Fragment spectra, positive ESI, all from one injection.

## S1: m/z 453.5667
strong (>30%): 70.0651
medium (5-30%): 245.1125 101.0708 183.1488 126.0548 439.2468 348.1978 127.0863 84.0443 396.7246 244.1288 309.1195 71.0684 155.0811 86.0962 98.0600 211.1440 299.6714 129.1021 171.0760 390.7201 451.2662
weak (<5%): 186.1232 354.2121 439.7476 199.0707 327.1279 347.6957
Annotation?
By mass alone: 171.0760 C7H11N2O3+, 155.0811 C7H11N2O2+, 129.1021 C6H13N2O+, 127.0863 C6H11N2O+, 126.0548 C6H8NO2+, 101.0708 C4H9N2O+, 98.0600 C5H8NO+, 86.0962 C5H12N+, 84.0443 C4H6NO+, 70.0651 C4H8N+. Formula: undetermined. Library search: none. Eluted at 7.6 min.

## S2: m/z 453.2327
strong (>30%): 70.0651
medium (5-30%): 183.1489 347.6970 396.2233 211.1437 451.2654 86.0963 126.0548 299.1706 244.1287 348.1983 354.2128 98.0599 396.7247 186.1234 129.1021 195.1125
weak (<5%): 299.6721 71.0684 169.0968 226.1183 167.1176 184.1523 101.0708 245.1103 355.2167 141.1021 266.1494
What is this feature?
By mass alone: 129.1021 C6H13N2O+, 126.0548 C6H8NO2+, 98.0599 C5H8NO+, 86.0963 C5H12N+, 70.0651 C4H8N+. Formula: undetermined. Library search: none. Eluted at 7.6 min.

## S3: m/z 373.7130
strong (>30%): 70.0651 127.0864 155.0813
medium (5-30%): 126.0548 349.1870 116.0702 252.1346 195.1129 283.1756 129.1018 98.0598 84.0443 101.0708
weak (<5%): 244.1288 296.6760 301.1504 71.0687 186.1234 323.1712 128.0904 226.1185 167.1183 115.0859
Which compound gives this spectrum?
By mass alone: 155.0813 C7H11N2O2+, 129.1018 C6H13N2O+, 127.0864 C6H11N2O+, 126.0548 C6H8NO2+, 116.0702 C5H10NO2+, 101.0708 C4H9N2O+, 98.0598 C5H8NO+, 84.0443 C4H6NO+, 70.0651 C4H8N+. Formula: undetermined. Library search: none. Eluted at 7.6 min.

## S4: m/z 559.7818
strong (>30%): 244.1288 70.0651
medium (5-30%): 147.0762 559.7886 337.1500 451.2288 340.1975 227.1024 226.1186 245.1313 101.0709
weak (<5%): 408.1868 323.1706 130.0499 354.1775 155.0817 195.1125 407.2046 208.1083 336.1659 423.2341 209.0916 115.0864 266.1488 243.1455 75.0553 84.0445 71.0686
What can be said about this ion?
By mass alone: 147.0762 C5H11N2O3+, 101.0709 C4H9N2O+, 70.0651 C4H8N+. Formula: undetermined. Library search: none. Eluted at 7.6 min.

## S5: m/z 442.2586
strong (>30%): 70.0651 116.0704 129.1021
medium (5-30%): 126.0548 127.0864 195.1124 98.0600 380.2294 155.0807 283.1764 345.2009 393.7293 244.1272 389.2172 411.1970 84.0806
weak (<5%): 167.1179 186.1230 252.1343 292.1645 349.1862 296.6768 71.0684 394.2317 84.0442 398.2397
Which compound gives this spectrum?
By mass alone: 129.1021 C6H13N2O+, 127.0864 C6H11N2O+, 126.0548 C6H8NO2+, 116.0704 C5H10NO2+, 98.0600 C5H8NO+, 84.0806 C5H10N+, 70.0651 C4H8N+. Formula: undetermined. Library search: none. Eluted at 7.6 min.

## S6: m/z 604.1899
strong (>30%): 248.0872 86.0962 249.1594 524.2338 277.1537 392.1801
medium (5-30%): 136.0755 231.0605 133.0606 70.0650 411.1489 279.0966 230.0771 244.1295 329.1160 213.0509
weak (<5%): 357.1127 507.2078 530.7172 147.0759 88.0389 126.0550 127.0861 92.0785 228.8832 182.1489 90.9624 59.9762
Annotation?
Mass differences fit SO3 to 524.2338. By mass alone: 136.0755 C8H10NO+, 86.0962 C5H12N+, 70.0650 C4H8N+. Formula: undetermined. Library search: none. Eluted at 7.7 min.

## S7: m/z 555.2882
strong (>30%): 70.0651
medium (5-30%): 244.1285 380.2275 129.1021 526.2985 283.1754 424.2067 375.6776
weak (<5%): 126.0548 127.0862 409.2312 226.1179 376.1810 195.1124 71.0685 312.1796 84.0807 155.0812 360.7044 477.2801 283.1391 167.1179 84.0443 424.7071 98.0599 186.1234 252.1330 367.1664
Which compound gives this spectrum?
By mass alone: 129.1021 C6H13N2O+, 70.0651 C4H8N+. Formula: undetermined. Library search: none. Eluted at 7.7 min.

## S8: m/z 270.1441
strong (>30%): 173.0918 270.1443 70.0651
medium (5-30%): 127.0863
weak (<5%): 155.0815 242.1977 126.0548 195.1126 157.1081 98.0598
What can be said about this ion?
[M+H]+ of C12H19N3O4; a weak lead is Pro-Pro-Gly, O=C(O)CNC(=O)C1CCCN1C(=O)C1CCCN1 or something close to it. Likely class: Carboxylic acids and derivatives. Eluted at 7.7 min.
Fragment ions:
  70.0651 C4H8N+
  127.0863 C6H11N2O+
  155.0815 C7H11N2O2+
  173.0918 C7H13N2O3+
  270.1443 precursor
Candidates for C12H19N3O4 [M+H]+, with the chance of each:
  Pro-Pro-Gly, O=C(O)CNC(=O)C1CCCN1C(=O)C1CCCN1 0.36
  none of these 0.64

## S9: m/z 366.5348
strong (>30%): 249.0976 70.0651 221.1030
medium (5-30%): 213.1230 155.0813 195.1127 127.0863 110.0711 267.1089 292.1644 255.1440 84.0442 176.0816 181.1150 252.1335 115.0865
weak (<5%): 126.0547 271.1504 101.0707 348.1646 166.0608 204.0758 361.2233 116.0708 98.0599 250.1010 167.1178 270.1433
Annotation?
By mass alone: 155.0813 C7H11N2O2+, 127.0863 C6H11N2O+, 115.0865 C5H11N2O+, 110.0711 C5H8N3+, 84.0442 C4H6NO+, 70.0651 C4H8N+. Formula: undetermined. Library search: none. Eluted at 7.7 min.

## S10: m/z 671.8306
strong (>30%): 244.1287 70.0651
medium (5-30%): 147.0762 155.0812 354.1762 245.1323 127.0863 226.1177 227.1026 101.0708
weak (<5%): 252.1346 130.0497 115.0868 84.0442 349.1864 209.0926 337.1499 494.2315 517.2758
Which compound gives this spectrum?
By mass alone: 155.0812 C7H11N2O2+, 147.0762 C5H11N2O3+, 127.0863 C6H11N2O+, 101.0708 C4H9N2O+, 70.0651 C4H8N+. Formula: undetermined. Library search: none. Eluted at 7.7 min.

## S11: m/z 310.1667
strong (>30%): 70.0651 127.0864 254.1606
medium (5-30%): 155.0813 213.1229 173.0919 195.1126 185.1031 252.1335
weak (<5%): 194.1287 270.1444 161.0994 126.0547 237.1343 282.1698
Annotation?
By mass alone: 127.0864 C6H11N2O+, 70.0651 C4H8N+. Formula: undetermined. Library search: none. Eluted at 7.7 min.

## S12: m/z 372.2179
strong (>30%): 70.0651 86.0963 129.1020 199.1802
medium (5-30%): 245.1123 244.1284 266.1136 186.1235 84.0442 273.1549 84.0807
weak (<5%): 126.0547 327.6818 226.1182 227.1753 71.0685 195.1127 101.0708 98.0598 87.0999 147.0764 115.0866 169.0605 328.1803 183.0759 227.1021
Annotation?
By mass alone: 129.1020 C6H13N2O+, 86.0963 C5H12N+, 84.0807 C5H10N+, 84.0442 C4H6NO+, 70.0651 C4H8N+. Formula: undetermined. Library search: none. Eluted at 7.7 min.

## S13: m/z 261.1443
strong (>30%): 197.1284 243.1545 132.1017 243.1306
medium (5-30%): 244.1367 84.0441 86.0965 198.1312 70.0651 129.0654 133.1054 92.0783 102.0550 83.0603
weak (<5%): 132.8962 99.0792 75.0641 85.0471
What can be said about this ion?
[M+H]+ of C11H20N2O5; a weak lead is Glu-Leu, CC(C)CC(NC(=O)C(N)CCC(=O)O)C(=O)O or something close to it. Likely class: Carboxylic acids and derivatives. Eluted at 7.7 min.
Fragment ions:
  70.0651 C4H8N+
  83.0603 C4H7N2+
  84.0441 C4H6NO+
  86.0965 C5H12N+
  102.0550 C4H8NO2+
  129.0654 C5H9N2O2+
  132.1017 C6H14NO2+
  197.1284 C10H17N2O2+
Candidates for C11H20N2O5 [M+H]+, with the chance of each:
  Glu-Leu, CC(C)CC(NC(=O)C(N)CCC(=O)O)C(=O)O 0.53
  glutamylisoleucine, CCC(C)C(NC(=O)C(N)CCC(=O)O)C(=O)O 0.06
  none of these 0.41

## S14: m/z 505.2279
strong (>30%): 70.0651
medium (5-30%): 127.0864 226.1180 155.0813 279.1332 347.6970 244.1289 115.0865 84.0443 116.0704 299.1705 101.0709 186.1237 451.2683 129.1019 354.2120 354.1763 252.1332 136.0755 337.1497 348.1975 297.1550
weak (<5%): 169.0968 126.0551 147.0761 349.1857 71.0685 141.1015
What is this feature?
Ion formula probably C24H33N4O8+. Eluted at 7.7 min.
Fragment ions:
  70.0651 C4H8N+
  84.0443 C4H6NO+
  101.0709 C4H9N2O+
  115.0865 C5H11N2O+
  116.0704 C5H10NO2+
  126.0551 C6H8NO2+
  127.0864 C6H11N2O+
  129.1019 C6H13N2O+
  136.0755 C8H10NO+
  147.0761 C5H11N2O3+
  155.0813 C7H11N2O2+
  169.0968 C8H13N2O2+
  186.1237 C8H16N3O2+
  226.1180 C10H16N3O3+
  244.1289 C10H18N3O4+
  252.1332 C12H18N3O3+
  279.1332 C14H19N2O4+
  337.1497 C15H21N4O5+

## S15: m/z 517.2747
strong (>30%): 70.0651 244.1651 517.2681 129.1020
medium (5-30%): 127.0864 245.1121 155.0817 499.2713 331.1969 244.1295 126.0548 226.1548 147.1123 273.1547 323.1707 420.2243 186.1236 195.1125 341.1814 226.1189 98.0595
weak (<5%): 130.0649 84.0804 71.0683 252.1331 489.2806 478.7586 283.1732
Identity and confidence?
By mass alone: 155.0817 C7H11N2O2+, 147.1123 C6H15N2O2+, 129.1020 C6H13N2O+, 127.0864 C6H11N2O+, 126.0548 C6H8NO2+, 98.0595 C5H8NO+, 70.0651 C4H8N+. Formula: undetermined. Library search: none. Eluted at 7.7 min.

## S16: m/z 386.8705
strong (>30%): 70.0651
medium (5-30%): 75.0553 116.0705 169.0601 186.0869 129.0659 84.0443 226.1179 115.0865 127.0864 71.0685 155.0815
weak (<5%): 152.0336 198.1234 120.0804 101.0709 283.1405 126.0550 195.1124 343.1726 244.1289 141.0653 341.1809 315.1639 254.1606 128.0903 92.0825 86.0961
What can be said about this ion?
By mass alone: 169.0601 C7H9N2O3+, 155.0815 C7H11N2O2+, 129.0659 C5H9N2O2+, 127.0864 C6H11N2O+, 116.0705 C5H10NO2+, 115.0865 C5H11N2O+, 84.0443 C4H6NO+, 75.0553 C2H7N2O+, 70.0651 C4H8N+. Formula: undetermined. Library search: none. Eluted at 7.7 min.

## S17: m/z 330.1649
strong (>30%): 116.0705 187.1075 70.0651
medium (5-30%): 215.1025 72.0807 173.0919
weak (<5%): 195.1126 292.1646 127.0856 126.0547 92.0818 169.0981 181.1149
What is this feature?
[M+H]+ of C14H23N3O6; a weak lead is Asp-Val-Pro, CC(C)C(NC(=O)C(N)CC(=O)O)C(=O)N1CCCC1C(=O)O or something close to it. Likely class: Carboxylic acids and derivatives. Eluted at 7.7 min.
Fragment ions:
  70.0651 C4H8N+
  72.0807 C4H10N+
  116.0705 C5H10NO2+
  173.0919 C7H13N2O3+
  187.1075 C8H15N2O3+
  195.1126 C10H15N2O2+
  215.1025 C9H15N2O4+
Candidates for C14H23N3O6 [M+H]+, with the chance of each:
  Asp-Val-Pro, CC(C)C(NC(=O)C(N)CC(=O)O)C(=O)N1CCCC1C(=O)O 0.67
  none of these 0.33

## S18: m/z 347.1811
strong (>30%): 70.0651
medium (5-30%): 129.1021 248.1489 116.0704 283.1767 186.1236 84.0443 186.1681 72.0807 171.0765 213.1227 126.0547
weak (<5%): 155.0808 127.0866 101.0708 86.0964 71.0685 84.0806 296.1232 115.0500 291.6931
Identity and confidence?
By mass alone: 171.0765 C7H11N2O3+, 129.1021 C6H13N2O+, 126.0547 C6H8NO2+, 116.0704 C5H10NO2+, 84.0443 C4H6NO+, 72.0807 C4H10N+, 70.0651 C4H8N+. Ranked ion formulas (unconfirmed): C15H27N2O7+ (84% of fragment height). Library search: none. Eluted at 7.8 min.

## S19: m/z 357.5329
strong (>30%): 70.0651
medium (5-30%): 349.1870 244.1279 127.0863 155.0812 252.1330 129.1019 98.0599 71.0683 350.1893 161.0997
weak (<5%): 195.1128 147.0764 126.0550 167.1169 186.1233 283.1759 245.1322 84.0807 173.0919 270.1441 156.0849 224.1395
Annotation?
By mass alone: 155.0812 C7H11N2O2+, 129.1019 C6H13N2O+, 127.0863 C6H11N2O+, 98.0599 C5H8NO+, 70.0651 C4H8N+. Formula: undetermined. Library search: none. Eluted at 7.8 min.

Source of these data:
Sample origin: Homo sapiens
Material: saliva
Method: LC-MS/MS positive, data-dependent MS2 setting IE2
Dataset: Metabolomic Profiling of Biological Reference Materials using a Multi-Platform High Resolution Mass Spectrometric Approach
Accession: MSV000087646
